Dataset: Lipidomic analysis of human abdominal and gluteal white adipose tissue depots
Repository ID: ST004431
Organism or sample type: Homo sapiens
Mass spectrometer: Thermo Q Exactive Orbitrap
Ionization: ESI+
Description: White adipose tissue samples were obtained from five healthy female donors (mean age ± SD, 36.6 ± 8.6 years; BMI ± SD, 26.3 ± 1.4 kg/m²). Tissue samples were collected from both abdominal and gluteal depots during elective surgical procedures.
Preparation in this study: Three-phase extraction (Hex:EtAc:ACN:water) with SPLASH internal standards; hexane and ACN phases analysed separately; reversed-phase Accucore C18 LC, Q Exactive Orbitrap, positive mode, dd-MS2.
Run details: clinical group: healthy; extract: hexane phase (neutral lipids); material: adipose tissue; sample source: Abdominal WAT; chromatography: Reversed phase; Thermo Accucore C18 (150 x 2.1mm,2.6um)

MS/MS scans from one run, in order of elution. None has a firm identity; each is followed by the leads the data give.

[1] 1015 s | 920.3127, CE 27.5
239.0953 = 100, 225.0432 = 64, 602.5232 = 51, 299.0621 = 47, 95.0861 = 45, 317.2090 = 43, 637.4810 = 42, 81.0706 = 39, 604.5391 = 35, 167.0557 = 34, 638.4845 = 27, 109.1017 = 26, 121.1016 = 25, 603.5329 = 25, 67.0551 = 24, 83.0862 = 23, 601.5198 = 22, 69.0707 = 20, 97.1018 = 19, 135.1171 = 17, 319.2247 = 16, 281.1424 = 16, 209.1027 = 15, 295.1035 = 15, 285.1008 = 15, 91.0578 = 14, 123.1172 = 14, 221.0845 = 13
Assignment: Reads as siloxane background ion. This scan alone may not settle the call. The spectrum may be mixed.

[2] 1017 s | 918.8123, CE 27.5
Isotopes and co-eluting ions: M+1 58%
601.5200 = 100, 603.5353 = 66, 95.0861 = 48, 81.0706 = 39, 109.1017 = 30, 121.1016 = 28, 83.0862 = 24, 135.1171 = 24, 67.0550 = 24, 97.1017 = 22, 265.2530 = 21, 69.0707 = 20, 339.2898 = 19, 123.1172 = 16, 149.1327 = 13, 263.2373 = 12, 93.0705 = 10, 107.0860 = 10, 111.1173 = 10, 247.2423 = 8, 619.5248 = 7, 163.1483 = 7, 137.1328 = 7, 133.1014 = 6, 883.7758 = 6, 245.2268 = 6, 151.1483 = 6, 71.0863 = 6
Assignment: Tentative composition C57H108NO7+.
Annotated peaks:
- 67.0550: C5H7+
- 69.0707: C5H9+
- 71.0863: C5H11+
- 81.0706: C6H9+
- 83.0862: C6H11+
- 93.0705: C7H9+
- 95.0861: C7H11+
- 97.1017: C7H13+
- 107.0860: C8H11+
- 109.1017: C8H13+
- 111.1173: C8H15+
- 133.1014: C10H13+
- 151.1483: C11H19+
- 163.1483: C12H19+
- 245.2268: C18H29+
- 247.2423: C18H31+
- 263.2373: C18H31O+
- 265.2530: C18H33O+
- 339.2898: C21H39O3+
- 601.5200: C39H69O4+
- 603.5353: C39H71O4+

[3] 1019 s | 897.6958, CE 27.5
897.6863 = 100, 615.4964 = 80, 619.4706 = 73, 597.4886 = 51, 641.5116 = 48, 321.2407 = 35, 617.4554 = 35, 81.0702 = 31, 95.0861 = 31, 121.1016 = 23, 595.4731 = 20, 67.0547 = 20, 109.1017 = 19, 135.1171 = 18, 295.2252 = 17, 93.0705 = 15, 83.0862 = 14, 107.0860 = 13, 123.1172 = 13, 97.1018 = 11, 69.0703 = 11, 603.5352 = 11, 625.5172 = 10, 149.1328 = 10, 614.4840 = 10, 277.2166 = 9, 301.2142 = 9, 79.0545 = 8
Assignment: Composition C57H94NaO6+; not identified further. The spectrum may be mixed.
Annotated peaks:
- 67.0547: C5H7+
- 69.0703: C5H9+
- 79.0545: C6H7+
- 81.0702: C6H9+
- 83.0862: C6H11+
- 93.0705: C7H9+
- 95.0861: C7H11+
- 97.1018: C7H13+
- 107.0860: C8H11+
- 109.1017: C8H13+
- 277.2166: C18H29O2+
- 295.2252: C16H32NaO3+
- 301.2142: C18H30NaO2+
- 321.2407: C18H34NaO3+
- 603.5352: C37H72NaO4+
- 617.4554: C39H62NaO4+
- 619.4706: C39H64NaO4+

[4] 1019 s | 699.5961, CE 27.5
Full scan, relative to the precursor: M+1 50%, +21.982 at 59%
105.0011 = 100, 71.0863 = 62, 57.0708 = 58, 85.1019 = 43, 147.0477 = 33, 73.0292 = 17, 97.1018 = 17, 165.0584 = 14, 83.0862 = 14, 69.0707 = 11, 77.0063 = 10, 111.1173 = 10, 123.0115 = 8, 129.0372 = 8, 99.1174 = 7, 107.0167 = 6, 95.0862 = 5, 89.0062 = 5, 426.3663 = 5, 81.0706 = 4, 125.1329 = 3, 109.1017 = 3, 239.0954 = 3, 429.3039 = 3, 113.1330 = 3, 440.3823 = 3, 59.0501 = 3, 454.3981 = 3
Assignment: C42H83O5S+; most likely C42H82O5S as [M+H]+. No structure assigned.
Chance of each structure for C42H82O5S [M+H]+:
- octadecyl 3-(3-octadecoxy-3-oxopropyl)sulfinylpropanoate, CCCCCCCCCCCCCCCCCCOC(=O)CCS(=O)CCC(=O)OCCCCCCCCCCCCCCCCCC: 0.26
- not listed: 0.74
Annotated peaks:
- 57.0708: C4H9+
- 69.0707: C5H9+
- 71.0863: C5H11+
- 73.0292: C3H5O2+
- 77.0063: C2H5OS+
- 83.0862: C6H11+
- 85.1019: C6H13+
- 89.0062: C3H5OS+
- 95.0862: C7H11+
- 97.1018: C7H13+
- 99.1174: C7H15+
- 105.0011: C3H5O2S+
- 107.0167: C3H7O2S+
- 111.1173: C8H15+
- 123.0115: C3H7O3S+
- 129.0372: C6H9OS+
- 147.0477: C6H11O2S+
- 165.0584: C6H13O3S+

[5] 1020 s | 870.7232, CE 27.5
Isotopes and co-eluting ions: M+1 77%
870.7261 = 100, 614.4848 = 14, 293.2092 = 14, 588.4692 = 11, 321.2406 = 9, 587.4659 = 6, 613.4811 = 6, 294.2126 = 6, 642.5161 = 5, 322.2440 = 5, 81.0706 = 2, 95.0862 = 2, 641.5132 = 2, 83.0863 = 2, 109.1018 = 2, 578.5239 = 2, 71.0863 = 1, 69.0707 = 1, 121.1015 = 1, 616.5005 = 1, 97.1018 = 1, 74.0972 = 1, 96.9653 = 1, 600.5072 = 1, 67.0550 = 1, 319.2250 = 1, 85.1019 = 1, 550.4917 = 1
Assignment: Composition C53H98NaO7+; not identified further. What was isolated is the M+1 isotope of that ion.

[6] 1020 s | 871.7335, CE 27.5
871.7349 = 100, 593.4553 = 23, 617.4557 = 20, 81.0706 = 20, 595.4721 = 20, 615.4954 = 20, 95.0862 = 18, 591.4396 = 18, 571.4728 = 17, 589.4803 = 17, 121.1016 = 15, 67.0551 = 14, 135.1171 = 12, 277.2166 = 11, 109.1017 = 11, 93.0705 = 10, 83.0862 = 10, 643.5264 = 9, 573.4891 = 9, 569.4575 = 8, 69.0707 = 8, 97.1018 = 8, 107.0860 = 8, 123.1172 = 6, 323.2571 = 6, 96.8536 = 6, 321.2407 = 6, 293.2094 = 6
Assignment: Small ions: 109.1017 C8H13+, 107.0860 C8H11+, 97.1018 C7H13+, 95.0862 C7H11+, 93.0705 C7H9+, 83.0862 C6H11+, 81.0706 C6H9+, 69.0707 C5H9+, 67.0551 C5H7+. The spectrum may be mixed.

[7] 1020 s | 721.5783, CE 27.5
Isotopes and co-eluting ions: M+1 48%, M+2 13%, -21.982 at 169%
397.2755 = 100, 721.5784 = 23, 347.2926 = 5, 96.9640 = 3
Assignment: Tentative composition C42H82NaO5S+. Another ion of the same compound would help confirm this.
Annotated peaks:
- 347.2926: C21H40NaO2+
- 397.2755: C21H42NaO3S+
- 721.5784: C42H82NaO5S+ (precursor)

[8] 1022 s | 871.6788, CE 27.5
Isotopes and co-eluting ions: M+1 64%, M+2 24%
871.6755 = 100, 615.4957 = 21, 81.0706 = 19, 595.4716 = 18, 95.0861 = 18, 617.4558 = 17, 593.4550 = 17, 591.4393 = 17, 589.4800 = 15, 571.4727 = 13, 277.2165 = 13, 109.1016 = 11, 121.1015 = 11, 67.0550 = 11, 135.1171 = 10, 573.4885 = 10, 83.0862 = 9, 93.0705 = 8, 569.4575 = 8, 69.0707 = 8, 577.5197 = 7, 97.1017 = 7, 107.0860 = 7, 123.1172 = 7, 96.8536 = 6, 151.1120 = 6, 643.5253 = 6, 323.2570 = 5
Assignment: Small ions: 109.1016 C8H13+, 107.0860 C8H11+, 97.1017 C7H13+, 95.0861 C7H11+, 93.0705 C7H9+, 83.0862 C6H11+, 81.0706 C6H9+, 69.0707 C5H9+, 67.0550 C5H7+.

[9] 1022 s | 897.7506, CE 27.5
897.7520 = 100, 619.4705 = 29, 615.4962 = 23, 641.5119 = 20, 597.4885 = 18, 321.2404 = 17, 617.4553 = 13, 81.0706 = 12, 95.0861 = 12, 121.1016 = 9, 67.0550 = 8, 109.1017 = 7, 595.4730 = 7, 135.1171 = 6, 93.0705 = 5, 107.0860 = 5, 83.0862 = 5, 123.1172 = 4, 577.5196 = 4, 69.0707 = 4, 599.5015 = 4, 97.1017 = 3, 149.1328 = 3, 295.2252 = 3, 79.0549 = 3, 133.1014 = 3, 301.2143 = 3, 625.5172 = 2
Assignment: Composition C55H102NaO7+; not identified further. The spectrum may be mixed.
Annotated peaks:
- 67.0550: C5H7+
- 69.0707: C5H9+
- 79.0549: C6H7+
- 81.0706: C6H9+
- 83.0862: C6H11+
- 93.0705: C7H9+
- 95.0861: C7H11+
- 97.1017: C7H13+
- 107.0860: C8H11+
- 109.1017: C8H13+
- 133.1014: C10H13+
- 295.2252: C16H32NaO3+
- 301.2143: C18H30NaO2+
- 321.2404: C18H34NaO3+
- 577.5196: C35H70NaO4+
- 595.4730: C37H64NaO4+
- 597.4885: C37H66NaO4+
- 897.7520: C55H102NaO7+ (precursor)

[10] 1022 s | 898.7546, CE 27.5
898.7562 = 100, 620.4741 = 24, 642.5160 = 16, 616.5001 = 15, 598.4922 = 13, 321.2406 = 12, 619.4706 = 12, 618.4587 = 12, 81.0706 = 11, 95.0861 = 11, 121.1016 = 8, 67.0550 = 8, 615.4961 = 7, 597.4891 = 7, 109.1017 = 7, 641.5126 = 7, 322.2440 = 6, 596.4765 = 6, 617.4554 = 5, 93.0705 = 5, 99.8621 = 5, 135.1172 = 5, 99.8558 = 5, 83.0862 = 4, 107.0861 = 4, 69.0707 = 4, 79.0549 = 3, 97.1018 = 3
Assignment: Composition C55H102NaO7+; not identified further. What was isolated is the M+1 isotope of that ion. The spectrum may be mixed.

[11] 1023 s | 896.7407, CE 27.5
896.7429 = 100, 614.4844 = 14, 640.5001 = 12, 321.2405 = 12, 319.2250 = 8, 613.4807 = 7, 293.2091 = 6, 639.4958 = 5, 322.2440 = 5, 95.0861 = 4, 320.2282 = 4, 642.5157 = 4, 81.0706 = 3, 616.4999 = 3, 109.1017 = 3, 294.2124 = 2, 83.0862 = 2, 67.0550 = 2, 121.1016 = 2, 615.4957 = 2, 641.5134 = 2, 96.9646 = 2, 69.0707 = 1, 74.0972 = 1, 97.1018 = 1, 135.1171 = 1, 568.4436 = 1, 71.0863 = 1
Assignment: Composition C55H100NaO7+; not identified further. What was isolated is the M+1 isotope of that ion.

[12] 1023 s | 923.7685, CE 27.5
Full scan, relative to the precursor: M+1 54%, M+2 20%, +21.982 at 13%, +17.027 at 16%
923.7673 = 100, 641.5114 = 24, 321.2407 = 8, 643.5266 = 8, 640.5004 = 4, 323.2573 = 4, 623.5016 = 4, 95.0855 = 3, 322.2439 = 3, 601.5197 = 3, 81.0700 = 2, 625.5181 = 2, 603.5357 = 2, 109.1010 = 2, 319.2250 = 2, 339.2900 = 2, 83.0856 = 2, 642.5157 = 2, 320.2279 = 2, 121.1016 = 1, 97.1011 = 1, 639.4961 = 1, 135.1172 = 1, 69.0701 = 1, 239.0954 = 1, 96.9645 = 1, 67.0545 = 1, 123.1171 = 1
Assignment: Tentative composition C57H104NaO7+. This scan alone may not settle the call.

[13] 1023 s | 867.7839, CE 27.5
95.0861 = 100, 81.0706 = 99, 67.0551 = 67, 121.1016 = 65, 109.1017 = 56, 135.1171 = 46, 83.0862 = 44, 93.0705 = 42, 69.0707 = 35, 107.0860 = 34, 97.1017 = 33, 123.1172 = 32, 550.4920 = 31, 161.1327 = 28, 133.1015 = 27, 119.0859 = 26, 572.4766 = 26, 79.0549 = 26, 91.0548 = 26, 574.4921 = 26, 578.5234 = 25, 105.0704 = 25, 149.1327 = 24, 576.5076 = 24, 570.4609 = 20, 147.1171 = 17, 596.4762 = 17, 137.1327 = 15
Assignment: Small ions: 161.1327 C12H17+, 147.1171 C11H15+, 133.1015 C10H13+, 119.0859 C9H11+, 109.1017 C8H13+, 107.0860 C8H11+, 105.0704 C8H9+, 97.1017 C7H13+, 95.0861 C7H11+, 93.0705 C7H9+, 91.0548 C7H7+, 83.0862 C6H11+, 81.0706 C6H9+, 79.0549 C6H7+, 69.0707 C5H9+, 67.0551 C5H7+. Commonly read as 91.0548 (benzyl or tropylium), though other structures fit. The spectrum may be mixed.

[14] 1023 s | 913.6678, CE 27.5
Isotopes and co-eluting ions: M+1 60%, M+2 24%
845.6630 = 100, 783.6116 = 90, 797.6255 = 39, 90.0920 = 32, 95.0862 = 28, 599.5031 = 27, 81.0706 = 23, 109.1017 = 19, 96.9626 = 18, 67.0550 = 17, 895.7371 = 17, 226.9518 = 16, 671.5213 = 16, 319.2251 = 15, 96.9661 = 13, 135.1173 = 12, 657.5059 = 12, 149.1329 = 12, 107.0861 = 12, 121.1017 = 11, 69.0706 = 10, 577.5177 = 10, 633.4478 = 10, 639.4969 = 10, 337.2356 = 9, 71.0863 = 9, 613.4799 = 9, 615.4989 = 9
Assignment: Composition C57H94KO6+; not identified further. Another ion of the same compound would help confirm this.
Annotated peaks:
- 67.0550: C5H7+
- 69.0706: C5H9+
- 71.0863: C5H11+
- 81.0706: C6H9+
- 95.0862: C7H11+
- 107.0861: C8H11+
- 109.1017: C8H13+
- 639.4969: C36H72KO6+
- 657.5059: C43H70KO2+
- 671.5213: C44H72KO2+
- 783.6116: C51H84KO3+ loss of C6H10O3
- 797.6255: C52H86KO3+ loss of C5H8O3

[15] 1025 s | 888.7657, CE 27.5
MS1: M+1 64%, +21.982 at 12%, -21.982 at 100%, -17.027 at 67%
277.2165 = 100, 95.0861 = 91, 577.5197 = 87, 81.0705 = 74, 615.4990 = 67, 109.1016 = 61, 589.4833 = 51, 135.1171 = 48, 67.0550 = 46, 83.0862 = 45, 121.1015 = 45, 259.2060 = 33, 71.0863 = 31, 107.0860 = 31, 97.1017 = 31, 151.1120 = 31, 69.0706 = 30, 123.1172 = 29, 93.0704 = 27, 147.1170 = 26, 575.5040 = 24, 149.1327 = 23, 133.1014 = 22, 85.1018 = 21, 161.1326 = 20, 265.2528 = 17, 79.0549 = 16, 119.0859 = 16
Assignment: Composition C55H102NO7+; not identified further.
Annotated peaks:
- 67.0550: C5H7+
- 69.0706: C5H9+
- 71.0863: C5H11+
- 79.0549: C6H7+
- 81.0705: C6H9+
- 83.0862: C6H11+
- 85.1018: C6H13+
- 93.0704: C7H9+
- 95.0861: C7H11+
- 97.1017: C7H13+
- 107.0860: C8H11+
- 109.1016: C8H13+
- 119.0859: C9H11+
- 133.1014: C10H13+
- 147.1170: C11H15+
- 151.1120: C10H15O+
- 161.1326: C12H17+
- 259.2060: C18H27O+
- 575.5040: C37H67O4+
- 577.5197: C37H69O4+
- 589.4833: C37H65O5+
- 615.4990: C39H67O5+
